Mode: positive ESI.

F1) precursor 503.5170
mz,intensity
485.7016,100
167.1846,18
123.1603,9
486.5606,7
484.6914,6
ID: Likely inorganic or metal-containing ion. RT 62.6 min.

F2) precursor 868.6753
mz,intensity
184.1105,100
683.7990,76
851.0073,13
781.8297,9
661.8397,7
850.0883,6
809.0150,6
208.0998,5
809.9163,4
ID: A weak lead: PC 42:3, C50H94NO8P, [M+H]+. A better scan would help confirm this. RT 62.6 min.
Annotated peaks: 184.1105 = C6H19NO3P+

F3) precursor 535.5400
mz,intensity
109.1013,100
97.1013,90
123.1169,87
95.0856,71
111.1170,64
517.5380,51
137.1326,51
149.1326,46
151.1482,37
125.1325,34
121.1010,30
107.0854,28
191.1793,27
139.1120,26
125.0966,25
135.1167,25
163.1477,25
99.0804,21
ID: Low-mass fragments fit 163.1477 C12H19+, 151.1482 C11H19+, 149.1326 C11H17+, 139.1120 C9H15O+, 137.1326 C10H17+, 135.1167 C10H15+, 125.1325 C9H17+, 125.0966 C8H13O+, 123.1169 C9H15+, 121.1010 C9H13+, 111.1170 C8H15+, 109.1013 C8H13+, 107.0854 C8H11+, 97.1013 C7H13+, 95.0856 C7H11+. Formula: undetermined. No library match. RT 62.6 min.

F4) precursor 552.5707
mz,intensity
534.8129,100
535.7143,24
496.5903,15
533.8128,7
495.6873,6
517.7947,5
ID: Best ion formula, uncertain: C36H74NO2+. RT 62.6 min.

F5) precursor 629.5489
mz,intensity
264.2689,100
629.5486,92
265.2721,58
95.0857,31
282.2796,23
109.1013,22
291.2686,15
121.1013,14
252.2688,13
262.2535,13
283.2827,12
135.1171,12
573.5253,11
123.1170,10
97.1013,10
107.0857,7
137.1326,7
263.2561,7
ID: Likely inorganic or metal-containing ion. A better scan would help confirm this. RT 62.6 min.

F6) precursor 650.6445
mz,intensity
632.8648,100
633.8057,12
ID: Composition C42H84NO3+; not identified further. A better scan would help confirm this. Much of the strong signal is not assigned to this ion. RT 62.7 min.

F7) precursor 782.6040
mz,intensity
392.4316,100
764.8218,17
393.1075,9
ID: Best ion formula, uncertain: C45H85NO7P+. A better scan would help confirm this. Much of the strong signal is not assigned to this ion. RT 62.7 min.

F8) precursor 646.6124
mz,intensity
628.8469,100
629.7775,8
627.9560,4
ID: Likely inorganic or metal-containing ion. RT 62.7 min.

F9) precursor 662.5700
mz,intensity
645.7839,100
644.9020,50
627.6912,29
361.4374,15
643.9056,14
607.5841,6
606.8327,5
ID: Composition C41H76NO5+; not identified further. A better scan would help confirm this. RT 62.8 min.

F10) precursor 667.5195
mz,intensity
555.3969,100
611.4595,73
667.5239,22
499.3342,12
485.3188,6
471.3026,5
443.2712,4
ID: Best ion formula, uncertain: C43H72O3P+. RT 62.8 min.
Annotated peaks: 443.2712 = C27H40O3P+; 471.3026 = C29H44O3P+; 485.3188 = C30H46O3P+; 499.3342 = C31H48O3P+; 555.3969 = C35H56O3P+; 611.4595 = C39H64O3P+ (loss of C4H8); 667.5239 = precursor

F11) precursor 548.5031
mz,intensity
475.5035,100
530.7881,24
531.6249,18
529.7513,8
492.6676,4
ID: Best ion formula, uncertain: C35H66NO3+. A better scan would help confirm this. Much of the strong signal is not assigned to this ion. RT 62.8 min.

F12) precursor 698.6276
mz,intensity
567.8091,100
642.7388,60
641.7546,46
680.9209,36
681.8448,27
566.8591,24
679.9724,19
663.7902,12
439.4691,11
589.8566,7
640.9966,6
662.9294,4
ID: Likely inorganic or metal-containing ion. RT 62.8 min.

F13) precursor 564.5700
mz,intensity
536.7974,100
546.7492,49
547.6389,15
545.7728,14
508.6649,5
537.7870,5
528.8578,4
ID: Likely inorganic or metal-containing ion. RT 62.9 min.

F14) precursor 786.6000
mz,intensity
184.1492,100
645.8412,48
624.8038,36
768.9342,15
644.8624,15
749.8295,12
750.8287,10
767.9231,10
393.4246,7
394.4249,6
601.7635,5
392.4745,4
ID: Best ion formula, uncertain: C44H85NO8P+. Much of the strong signal is not assigned to this ion. RT 62.9 min.

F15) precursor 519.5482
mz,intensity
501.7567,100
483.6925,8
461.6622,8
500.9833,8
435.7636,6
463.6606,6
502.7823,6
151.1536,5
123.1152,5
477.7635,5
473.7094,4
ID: Likely inorganic or metal-containing ion. RT 62.9 min.

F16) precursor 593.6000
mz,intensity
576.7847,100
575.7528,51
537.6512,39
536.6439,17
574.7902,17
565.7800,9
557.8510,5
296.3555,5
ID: Likely inorganic or metal-containing ion. RT 63.0 min.

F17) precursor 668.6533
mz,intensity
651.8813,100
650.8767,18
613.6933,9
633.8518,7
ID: Likely inorganic or metal-containing ion. RT 63.0 min.

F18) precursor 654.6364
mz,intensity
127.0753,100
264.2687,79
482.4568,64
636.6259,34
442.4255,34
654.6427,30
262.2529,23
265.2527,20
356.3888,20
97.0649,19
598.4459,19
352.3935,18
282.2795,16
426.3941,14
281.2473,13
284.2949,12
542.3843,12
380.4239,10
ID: A weak lead: Cer 41:0;O3, C41H83NO4, [M+H]+. RT 63.1 min.
Annotated peaks: 97.0649 = C6H9O+; 127.0753 = C7H11O2+; 262.2529 = C18H32N+; 264.2687 = C18H34N+; 265.2527 = C18H33O+; 281.2473 = C18H33O2+; 282.2795 = C18H36NO+; 284.2949 = C18H38NO+; 352.3935 = C24H50N+; 356.3888 = C23H50NO+; 380.4239 = C26H54N+; 426.3941 = C26H52NO3+; 442.4255 = C27H56NO3+; 482.4568 = C30H60NO3+; 654.6427 = precursor

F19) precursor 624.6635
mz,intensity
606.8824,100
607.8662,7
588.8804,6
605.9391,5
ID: Best ion formula, uncertain: C41H86NO2+. A better scan would help confirm this. RT 63.2 min.

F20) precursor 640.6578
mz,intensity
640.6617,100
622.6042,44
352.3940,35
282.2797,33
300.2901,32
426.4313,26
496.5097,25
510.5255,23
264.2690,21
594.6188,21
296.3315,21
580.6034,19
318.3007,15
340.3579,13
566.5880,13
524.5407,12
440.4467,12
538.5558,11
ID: Neutral losses: C2H6O to 594.6188. Formula: undetermined. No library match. RT 63.2 min.

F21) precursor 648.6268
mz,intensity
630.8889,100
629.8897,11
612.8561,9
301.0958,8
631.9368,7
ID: Composition C42H82NO3+; not identified further. A better scan would help confirm this. RT 63.2 min.

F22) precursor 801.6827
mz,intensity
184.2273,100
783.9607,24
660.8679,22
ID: Best ion formula, uncertain: C46H94N2O6P+. Much of the strong signal is not assigned to this ion. RT 63.2 min.

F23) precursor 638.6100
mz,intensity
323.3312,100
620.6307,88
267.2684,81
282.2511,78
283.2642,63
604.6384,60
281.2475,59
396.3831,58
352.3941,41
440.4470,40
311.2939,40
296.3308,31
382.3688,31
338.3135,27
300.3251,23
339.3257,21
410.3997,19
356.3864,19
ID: Formula: undetermined. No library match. RT 63.2 min.

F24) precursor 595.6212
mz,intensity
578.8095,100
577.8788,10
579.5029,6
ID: Likely inorganic or metal-containing ion. RT 63.3 min.

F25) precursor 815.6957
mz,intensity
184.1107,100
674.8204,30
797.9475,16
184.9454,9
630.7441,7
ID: A weak lead: SM 42:1;O2, C47H95N2O6P, [M+H]+. A better scan would help confirm this. RT 63.3 min.
Annotated peaks: 184.1107 = C6H19NO3P+

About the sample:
Species: Homo sapiens
Mass spectrometer: LTQ Orbitrap Velos
Preparation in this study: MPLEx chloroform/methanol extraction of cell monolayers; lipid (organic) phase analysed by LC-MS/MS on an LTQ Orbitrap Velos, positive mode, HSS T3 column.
Treatment: icMERS-CoV infection
Method: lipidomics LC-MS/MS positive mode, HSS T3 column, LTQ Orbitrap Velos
Time: 12 h
Material: primary human airway epithelial cells
Data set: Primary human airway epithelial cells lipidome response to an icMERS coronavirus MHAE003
